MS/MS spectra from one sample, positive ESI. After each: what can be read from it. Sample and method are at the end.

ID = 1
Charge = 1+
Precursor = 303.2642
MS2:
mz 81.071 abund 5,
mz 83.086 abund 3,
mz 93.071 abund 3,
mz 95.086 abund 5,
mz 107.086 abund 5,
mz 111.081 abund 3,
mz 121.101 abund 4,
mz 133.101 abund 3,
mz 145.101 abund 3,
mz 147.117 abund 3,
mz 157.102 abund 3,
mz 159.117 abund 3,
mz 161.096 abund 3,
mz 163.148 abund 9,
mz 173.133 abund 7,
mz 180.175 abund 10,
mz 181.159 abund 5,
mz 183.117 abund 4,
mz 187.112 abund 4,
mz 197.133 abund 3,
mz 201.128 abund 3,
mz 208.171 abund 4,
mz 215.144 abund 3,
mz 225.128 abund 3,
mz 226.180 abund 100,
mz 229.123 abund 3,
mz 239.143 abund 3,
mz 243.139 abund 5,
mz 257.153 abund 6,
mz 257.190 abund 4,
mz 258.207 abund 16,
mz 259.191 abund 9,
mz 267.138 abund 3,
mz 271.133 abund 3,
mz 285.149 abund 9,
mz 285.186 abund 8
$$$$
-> Ion formula probably C16H35N2O3+. Retention time: 9.1 min.
Peak formulas, by exact mass: 81.071 C6H9+ | 95.086 C7H11+ | 107.086 C8H11+ | 121.101 C9H13+ | 163.148 C12H19+ | 226.180 C13H24NO2+ loss of C3H11NO | 258.207 C14H28NO3+ loss of C2H7N

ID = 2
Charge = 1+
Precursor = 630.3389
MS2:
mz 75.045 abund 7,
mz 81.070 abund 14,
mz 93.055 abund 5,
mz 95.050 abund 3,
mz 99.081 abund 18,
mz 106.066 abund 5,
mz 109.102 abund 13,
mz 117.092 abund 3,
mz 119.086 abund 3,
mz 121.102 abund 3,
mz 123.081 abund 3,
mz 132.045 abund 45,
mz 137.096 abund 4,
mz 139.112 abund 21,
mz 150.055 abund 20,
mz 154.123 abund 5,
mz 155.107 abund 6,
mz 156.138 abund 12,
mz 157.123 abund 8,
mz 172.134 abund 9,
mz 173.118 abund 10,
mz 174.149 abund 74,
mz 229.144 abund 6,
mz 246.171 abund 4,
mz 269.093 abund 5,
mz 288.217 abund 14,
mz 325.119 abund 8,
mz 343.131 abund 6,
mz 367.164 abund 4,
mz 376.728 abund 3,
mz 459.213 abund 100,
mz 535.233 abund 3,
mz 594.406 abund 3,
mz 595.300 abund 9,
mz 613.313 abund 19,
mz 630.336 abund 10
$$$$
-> Formula candidates: C33H48N3O9+ (score 0.78, explains 92%). Under C33H48N3O9+: fragment formulas: 613.313 C33H45N2O9+, 459.213 C24H31N2O7+, 343.131 C18H19N2O5+, 325.119 C18H17N2O4+, 269.093 C15H13N2O3+, 229.144 C12H21O4+, 174.149 C9H20NO2+, 173.118 C9H17O3+, 172.134 C9H18NO2+, 157.123 C9H17O2+, 156.138 C9H18NO+, 155.107 C9H15O2+, 154.123 C9H16NO+, 150.055 C8H8NO2+, 139.112 C9H15O+, 132.045 C8H6NO+, 109.102 C8H13+, 106.066 C7H8N+, 99.081 C6H11O+, 93.055 C3H9O3+, 81.070 C6H9+, 75.045 C3H7O2+. Retention time: 9.1 min.

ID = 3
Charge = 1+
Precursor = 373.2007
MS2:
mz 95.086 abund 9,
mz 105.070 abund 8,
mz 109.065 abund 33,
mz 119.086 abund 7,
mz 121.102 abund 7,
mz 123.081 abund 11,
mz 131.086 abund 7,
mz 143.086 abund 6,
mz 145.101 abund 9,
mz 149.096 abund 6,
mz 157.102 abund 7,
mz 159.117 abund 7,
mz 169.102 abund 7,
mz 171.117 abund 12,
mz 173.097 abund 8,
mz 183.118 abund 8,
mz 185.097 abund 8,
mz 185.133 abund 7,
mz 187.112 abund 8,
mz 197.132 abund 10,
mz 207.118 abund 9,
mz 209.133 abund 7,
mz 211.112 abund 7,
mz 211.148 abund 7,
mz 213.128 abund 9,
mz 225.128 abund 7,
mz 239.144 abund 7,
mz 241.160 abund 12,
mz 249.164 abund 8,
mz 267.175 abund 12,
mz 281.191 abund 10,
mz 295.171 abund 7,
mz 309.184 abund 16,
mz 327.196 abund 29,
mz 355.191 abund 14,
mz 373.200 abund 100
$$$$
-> C22H29O5+; most likely C22H28O5 as [M+H]+. No structure assigned. Retention time: 9.2 min.
Peak formulas, by exact mass: 95.086 C7H11+ | 105.070 C8H9+ | 109.065 C7H9O+ | 119.086 C9H11+ | 121.102 C9H13+ | 123.081 C8H11O+ | 131.086 C10H11+ | 143.086 C11H11+ | 149.096 C10H13O+ | 157.102 C12H13+ | 159.117 C12H15+ | 169.102 C13H13+ | 171.117 C13H15+ | 173.097 C12H13O+ | 183.118 C14H15+ | 185.097 C13H13O+ | 185.133 C14H17+ | 187.112 C13H15O+ | 207.118 C16H15+ | 209.133 C16H17+ | 211.112 C15H15O+ | 211.148 C16H19+ | 213.128 C15H17O+ | 225.128 C16H17O+ | 239.144 C17H19O+ | 241.160 C17H21O+ | 249.164 C19H21+ | 267.175 C19H23O+ | 281.191 C20H25O+ loss of C2H4O4 | 295.171 C20H23O2+ loss of C2H6O3 | 327.196 C21H27O3+ loss of CH2O2 | 355.191 C22H27O4+ loss of H2O | 373.200 C22H29O5+ (precursor)

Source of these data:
Source given for the study: environmental samples
Mass spectrometer: Q Exactive
Material: seawater dissolved organic matter
Extract: solid-phase extraction, PPL cartridge
Setting: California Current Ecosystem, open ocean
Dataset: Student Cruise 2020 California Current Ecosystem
Tags: DOM, Ocean, CCE
Repository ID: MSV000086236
